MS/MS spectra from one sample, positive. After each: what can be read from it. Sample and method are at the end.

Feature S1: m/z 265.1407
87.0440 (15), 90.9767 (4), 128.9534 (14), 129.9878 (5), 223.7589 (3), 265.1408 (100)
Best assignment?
The ion is C13H22NaO4+. Another ion of the same compound would help confirm this. It comes off at 7.9 min.

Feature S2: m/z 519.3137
89.0598 (7, C4H9O2+), 133.0490 (4, C5H9O4+), 211.7640 (3), 414.2765 (4), 447.2935 (37), 448.2938 (8), 519.3133 (100, precursor)
What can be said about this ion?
Ion C24H48NaO10+, likely [M+Na]+ of C24H48O10; structure open. It comes off at 7.9 min.
Chance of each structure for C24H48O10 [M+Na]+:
0.22 CC(O)COC(C)COC(C)COC(C)COC(C)COC(C)COC(C)COCCC(=O)O
0.04 CC(O)COC(C)COC(C)COC(C)COC(C)COC(C)COC(C)COC(C)C(=O)O (in silico)
0.03 CCCCCCCOCCOCCOCCOCCOCCOCCOCCOCCC(=O)O
0.03 CC(CO)OCC(C)OCC(C)OCC(C)OCC(C)OCC(C)OCC(C)OCCC(=O)O (in silico)
0.68 not listed

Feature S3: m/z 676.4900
78.0612 (4), 89.0598 (22), 90.9767 (6), 115.0754 (10, C6H11O2+), 117.0910 (100, C6H13O2+), 160.0844 (5), 171.0983 (5), 175.1324 (25, C9H19O3+), 177.1114 (9), 233.1750 (8, C12H25O4+), 288.9953 (5), 303.8750 (6), 447.3467 (9), 579.9370 (5)
Best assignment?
Tentative composition C36H71NO8P+. It comes off at 7.9 min.

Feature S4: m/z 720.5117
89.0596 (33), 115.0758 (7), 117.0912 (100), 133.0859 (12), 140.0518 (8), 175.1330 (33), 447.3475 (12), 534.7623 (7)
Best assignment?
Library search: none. No confident formula. Fragments with one fitting formula: 133.0859 C6H13O3+, 117.0912 C6H13O2+, 115.0758 C6H11O2+, 89.0596 C4H9O2+. Possible markers: 89.0596 (polyethylene glycol unit). It comes off at 7.9 min.

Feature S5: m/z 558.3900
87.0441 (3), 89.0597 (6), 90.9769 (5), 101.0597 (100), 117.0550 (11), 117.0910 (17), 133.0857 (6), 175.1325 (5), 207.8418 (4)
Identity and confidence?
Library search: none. No confident formula. Fragments with one fitting formula: 117.0910 C6H13O2+, 117.0550 C5H9O3+, 101.0597 C5H9O2+, 89.0597 C4H9O2+. It comes off at 8.0 min.

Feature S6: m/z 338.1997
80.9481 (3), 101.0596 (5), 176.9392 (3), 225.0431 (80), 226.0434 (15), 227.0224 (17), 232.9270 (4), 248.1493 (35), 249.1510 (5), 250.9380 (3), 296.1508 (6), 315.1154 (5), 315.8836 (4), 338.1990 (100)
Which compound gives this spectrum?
Likely siloxane background ion. It comes off at 8.1 min.

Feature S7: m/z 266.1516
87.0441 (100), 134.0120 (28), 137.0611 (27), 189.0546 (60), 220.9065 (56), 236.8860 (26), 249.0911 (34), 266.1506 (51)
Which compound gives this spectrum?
The ion is C13H25KNO2+. Another ion of the same compound would help confirm this. It comes off at 8.3 min.

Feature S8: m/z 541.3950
87.0441 (1), 97.0647 (1), 99.0803 (2), 101.0962 (2), 115.0753 (11, C6H11O2+), 117.0910 (100, C6H13O2+), 118.0943 (7), 175.1330 (25, C9H19O3+), 176.1363 (4), 200.9523 (2), 233.1746 (6, C12H25O4+), 358.7939 (1), 447.3481 (9), 448.3509 (1)
Which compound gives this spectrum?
[M+H]+ of C27H56O10; best candidate, uncertain: PPG (9), CC(O)COC(C)COC(C)COC(C)COC(C)COC(C)COC(C)COC(C)COC(C)CO. It comes off at 8.3 min.
Chance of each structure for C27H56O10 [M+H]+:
0.67 PPG (9), CC(O)COC(C)COC(C)COC(C)COC(C)COC(C)COC(C)COC(C)COC(C)CO
0.33 not listed

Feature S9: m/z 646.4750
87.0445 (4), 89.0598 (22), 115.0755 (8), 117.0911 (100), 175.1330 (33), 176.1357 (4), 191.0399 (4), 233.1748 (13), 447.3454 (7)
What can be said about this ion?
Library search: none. No confident formula. Fragments with one fitting formula: 117.0911 C6H13O2+, 115.0755 C6H11O2+, 89.0598 C4H9O2+. Possible markers: 89.0598 (polyethylene glycol unit). It comes off at 8.4 min.

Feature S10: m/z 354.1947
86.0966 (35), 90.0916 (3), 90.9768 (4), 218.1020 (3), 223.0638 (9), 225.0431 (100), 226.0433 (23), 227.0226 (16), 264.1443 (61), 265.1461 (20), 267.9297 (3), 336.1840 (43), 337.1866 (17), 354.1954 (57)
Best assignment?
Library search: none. No confident formula. Losses from the precursor: H2O to 336.1840. Fragments with one fitting formula: 86.0966 C5H12N+. Possible markers: 86.0966 (leucine or isoleucine immonium). It comes off at 8.4 min.

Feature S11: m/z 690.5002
87.0442 (8, C4H7O2+), 89.0599 (7, C4H9O2+), 90.9765 (8), 101.0604 (6, C5H9O2+), 102.1000 (6), 117.0909 (100, C6H13O2+), 118.0946 (7), 133.0860 (7, C6H13O3+), 175.1334 (33, C9H19O3+), 220.9361 (24), 288.9240 (7), 404.3589 (7), 418.8804 (7), 606.5434 (6)
Which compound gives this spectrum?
Tentative composition C33H72NO13+. It comes off at 8.4 min.
Chance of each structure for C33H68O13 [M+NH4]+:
0.06 CCCCCCCCCOCCOCCOCCOCCOCCOCCOCCOCCOCCOCCOCCOCCO
0.04 CCCCCCCOCCOCCOCCOCCOCCOCCOCCOCCOCCOCCOCCOCCOCC
0.90 not listed

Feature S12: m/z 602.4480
75.8818 (3), 101.0599 (6, C5H9O2+), 103.0756 (28, C5H11O2+), 115.0756 (9, C6H11O2+), 117.0910 (100, C6H13O2+), 161.1172 (8, C8H17O3+), 175.1328 (44, C9H19O3+), 194.9355 (7), 233.1742 (8, C12H25O4+), 262.9232 (26), 344.1525 (4), 379.7337 (6), 401.6950 (4), 564.0554 (4)
Identity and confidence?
Ion C29H64NO11+, likely [M+NH4]+ of C29H60O11; structure open. It comes off at 8.4 min.
Chance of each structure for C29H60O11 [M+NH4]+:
0.13 CC(O)COC(C)COC(C)COC(C)COC(C)COC(C)COC(C)COC(C)COC(C)COCCO (in silico)
0.07 CC(CO)OCC(C)OCC(C)OCC(C)OCC(C)OCC(C)OCC(C)OCC(C)OCC(C)OCCO (in silico)
0.06 CCOCC(O)COC(C)COC(C)COC(C)COC(C)COC(C)COC(C)COC(C)COC(C)CO
0.74 not listed

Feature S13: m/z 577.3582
89.0595 (4, C4H9O2+), 133.0861 (7, C6H13O3+), 220.9350 (5), 487.3266 (7), 505.3366 (30), 506.3387 (7), 577.3549 (100, precursor)
Annotation?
Ion C27H54NaO11+, likely [M+Na]+ of C27H54O11; structure open. Another ion of the same compound would help confirm this. It comes off at 8.4 min.

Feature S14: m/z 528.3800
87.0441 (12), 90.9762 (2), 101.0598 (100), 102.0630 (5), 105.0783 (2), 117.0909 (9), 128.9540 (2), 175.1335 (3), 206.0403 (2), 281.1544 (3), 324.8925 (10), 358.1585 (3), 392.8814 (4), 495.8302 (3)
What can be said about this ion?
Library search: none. No confident formula. Fragments with one fitting formula: 117.0909 C6H13O2+, 101.0598 C5H9O2+, 87.0441 C4H7O2+. It comes off at 8.6 min.

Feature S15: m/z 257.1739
95.0857 (29, C7H11+), 97.1011 (17, C7H13+), 109.1014 (16, C8H13+), 119.0856 (40, C9H11+), 133.1011 (20, C10H13+), 135.1167 (17, C10H15+), 137.0960 (22, C9H13O+), 175.1482 (68, C13H19+ loss of CH6O4), 193.1591 (28, C13H21O+ loss of CH2O2 + H2O), 203.1429 (19, C14H19O+ loss of 3 H2O), 221.1534 (23, C14H21O2+ loss of 2 H2O), 227.1278 (30, C12H19O4+ loss of C2H6), 240.2682 (42), 257.1744 (100, precursor)
Which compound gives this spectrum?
Ion C14H25O4+, likely [M+H]+ of C14H24O4; structure open. Likely class: Fatty Acyls. It comes off at 8.6 min.

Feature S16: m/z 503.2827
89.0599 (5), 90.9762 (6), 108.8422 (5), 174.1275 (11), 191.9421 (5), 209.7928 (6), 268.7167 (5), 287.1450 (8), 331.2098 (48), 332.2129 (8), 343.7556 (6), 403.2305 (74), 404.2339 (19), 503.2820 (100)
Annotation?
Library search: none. No confident formula. Fragments with one fitting formula: 174.1275 C12H16N+, 89.0599 C4H9O2+. It comes off at 8.7 min.

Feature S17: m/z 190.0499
87.0441 (2), 105.9632 (7), 116.9662 (4), 121.0286 (5, C7H5O2+ loss of C3H3NO), 121.9664 (2), 135.0804 (8), 139.9826 (8), 145.1013 (4), 149.0234 (100, C8H5O3+ loss of C2H3N), 149.0959 (5), 149.9532 (2), 150.0263 (12), 167.9640 (3), 167.9770 (11)
What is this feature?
Tentative composition C10H8NO3+. The call may need more than this one scan. It comes off at 8.9 min.

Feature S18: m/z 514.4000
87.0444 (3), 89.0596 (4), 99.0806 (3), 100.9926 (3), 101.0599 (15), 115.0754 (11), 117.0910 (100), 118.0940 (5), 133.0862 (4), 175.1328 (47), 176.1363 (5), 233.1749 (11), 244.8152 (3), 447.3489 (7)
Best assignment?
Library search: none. Formula candidates: C31H52N3O3+ (score 0.42, explains 72%). Fragments with one fitting formula: 117.0910 C6H13O2+, 115.0754 C6H11O2+, 101.0599 C5H9O2+. It comes off at 8.9 min.

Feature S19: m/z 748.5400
89.0602 (6, C4H9O2+), 91.9267 (6), 98.1207 (5), 115.0755 (11, C6H11O2+), 117.0909 (100, C6H13O2+), 121.9750 (6), 133.0859 (5, C6H13O3+), 175.1334 (29, C9H19O3+), 189.8246 (6), 233.1755 (7, C12H25O4+), 262.2152 (7), 284.1644 (6, C18H22NO2+), 288.9204 (5), 298.0086 (5)
Best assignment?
Ion C36H78NO14+, likely [M+NH4]+ of C36H74O14; structure open. It comes off at 9.0 min.
Chance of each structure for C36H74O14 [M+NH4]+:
0.10 CC(CO)OCC(C)OCC(C)OCC(C)OCC(C)OCC(C)OCC(C)OCC(C)OCC(C)OCC(C)OCCOCCOCCO (in silico)
0.06 OCCCOCCCOCCCOCCCOCC(COCCCOCCCOCCCOCCCO)OCCCOCCCOCCCO
0.03 CC(O)COC(C)COC(C)COC(C)COC(C)COC(C)COC(C)COC(C)COC(C)COC(C)COC(C)COC(CO)CO (in silico)
0.81 not listed

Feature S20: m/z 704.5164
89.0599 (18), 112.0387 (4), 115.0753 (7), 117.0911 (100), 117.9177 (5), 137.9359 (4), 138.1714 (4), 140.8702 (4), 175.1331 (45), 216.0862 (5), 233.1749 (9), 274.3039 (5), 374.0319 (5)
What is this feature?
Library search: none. No confident formula. Fragments with one fitting formula: 117.0911 C6H13O2+, 115.0753 C6H11O2+, 89.0599 C4H9O2+. Possible markers: 89.0599 (polyethylene glycol unit). It comes off at 9.0 min.

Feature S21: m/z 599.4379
86.0919 (1), 89.0597 (5, C4H9O2+), 95.0918 (1), 99.0804 (3), 101.0963 (2), 115.0755 (14, C6H11O2+), 117.0910 (100, C6H13O2+), 118.0945 (6), 127.0726 (1), 143.1438 (1), 175.1327 (30, C9H19O3+), 176.1364 (2), 233.1745 (9, C12H25O4+), 447.3456 (9)
Which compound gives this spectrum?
[M+H]+ of C30H62O11; best candidate, uncertain: PPG (10), CC(O)COC(C)COC(C)COC(C)COC(C)COC(C)COC(C)COC(C)COC(C)COC(C)CO. It comes off at 9.0 min.
Chance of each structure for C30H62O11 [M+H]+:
0.50 PPG (10), CC(O)COC(C)COC(C)COC(C)COC(C)COC(C)COC(C)COC(C)COC(C)COC(C)CO
0.09 CC(O)COC(C)COC(C)COC(C)COC(C)COCC(C)OCC(C)OCC(C)OCC(C)OCC(C)O
0.41 not listed

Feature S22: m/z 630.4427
89.0599 (4, C4H9O2+), 101.0597 (4), 103.0753 (14, C5H11O2+), 115.0754 (17, C6H11O2+), 117.0909 (42, C6H13O2+), 131.0702 (100, C6H11O3+), 132.0739 (4), 175.1330 (14, C9H19O3+), 189.1118 (5, C9H17O4+), 190.8796 (3), 233.1741 (6, C12H25O4+), 447.3465 (5), 456.2616 (3), 546.1830 (3)
Identity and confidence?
Ion C30H64NO12+, likely [M+NH4]+ of C30H60O12; structure open. A better scan would help confirm this. It comes off at 9.1 min.
Chance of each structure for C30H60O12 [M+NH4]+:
0.14 CC(O)COC(C)COC(C)COC(C)COC(C)COC(C)COC(C)COC(C)COC(C)COC(C)C(=O)O (in silico)
0.05 CC(O)COC(C)COC(C)COC(C)COC(C)COC(C)COC(C)COC(C)COC(C)COCCC(=O)O
0.81 not listed

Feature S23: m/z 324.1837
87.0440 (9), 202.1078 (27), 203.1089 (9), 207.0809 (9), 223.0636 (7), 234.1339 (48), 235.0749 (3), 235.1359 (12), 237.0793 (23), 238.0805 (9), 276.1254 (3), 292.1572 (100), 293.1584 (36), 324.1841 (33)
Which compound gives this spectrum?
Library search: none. No confident formula. Losses from the precursor: CH4O to 292.1572. Fragments with one fitting formula: 87.0440 C4H7O2+. It comes off at 9.1 min.

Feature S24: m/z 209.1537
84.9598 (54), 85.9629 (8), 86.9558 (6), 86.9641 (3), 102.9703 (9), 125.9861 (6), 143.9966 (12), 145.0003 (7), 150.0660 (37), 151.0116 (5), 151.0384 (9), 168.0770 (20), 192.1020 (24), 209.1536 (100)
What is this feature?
The ion is C13H21O2+. A better scan would help confirm this. Some main peaks are unassigned, so the spectrum may be mixed. It comes off at 9.1 min.

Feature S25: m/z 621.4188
89.0597 (3, C4H9O2+), 90.9766 (8), 133.0852 (2, C6H13O3+), 135.0807 (3, C9H11O+), 181.2243 (3), 191.1432 (21, C13H19O+), 217.9619 (2), 220.9349 (4), 288.9206 (3), 621.4182 (100, precursor)
Identity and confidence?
Likely PPG (10), CC(O)COC(C)COC(C)COC(C)COC(C)COC(C)COC(C)COC(C)COC(C)COC(C)CO or a close isomer (C30H62O11, [M+Na]+). Likely class: Organooxygen compounds. Another ion of the same compound would help confirm this. It comes off at 9.2 min.

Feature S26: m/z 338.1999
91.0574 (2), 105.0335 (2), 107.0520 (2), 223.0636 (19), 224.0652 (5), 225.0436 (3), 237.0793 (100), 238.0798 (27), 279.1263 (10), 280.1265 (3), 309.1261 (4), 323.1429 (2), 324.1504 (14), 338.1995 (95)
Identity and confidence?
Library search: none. Formula candidates: C15H32NO5S+ (score 0.24, explains 55%). It comes off at 9.2 min.

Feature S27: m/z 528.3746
87.0441 (100, C4H7O2+), 88.0474 (4), 89.0598 (3), 101.0597 (12, C5H9O2+), 101.0965 (3), 115.0752 (5, C6H11O2+), 117.0910 (56, C6H13O2+), 118.0948 (2), 145.0859 (48, C7H13O3+), 175.1329 (24, C9H19O3+), 203.1279 (5, C10H19O4+), 233.1748 (10, C12H25O4+), 447.3451 (5), 483.9239 (2)
Annotation?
Ion C25H54NO10+, likely [M+NH4]+ of C25H50O10; structure open. It comes off at 9.2 min.

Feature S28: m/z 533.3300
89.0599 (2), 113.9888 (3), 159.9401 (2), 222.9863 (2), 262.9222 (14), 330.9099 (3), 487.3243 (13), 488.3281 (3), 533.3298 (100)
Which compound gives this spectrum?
The ion is C25H50NaO10+. Another ion of the same compound would help confirm this. It comes off at 9.2 min.

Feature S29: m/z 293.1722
87.0442 (8, C4H7O2+), 90.9766 (5), 103.0389 (6, C4H7O3+), 131.0850 (5, C10H11+), 286.1111 (4), 293.1716 (100, precursor)
Identity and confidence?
Tentative composition C15H26NaO4+. It comes off at 9.3 min.

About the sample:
Acquired on: Q Exactive
Sample metadata: method: positive mode; run type: blank
Title: Marine DOM Hawaii K-Bay Survey
Accession: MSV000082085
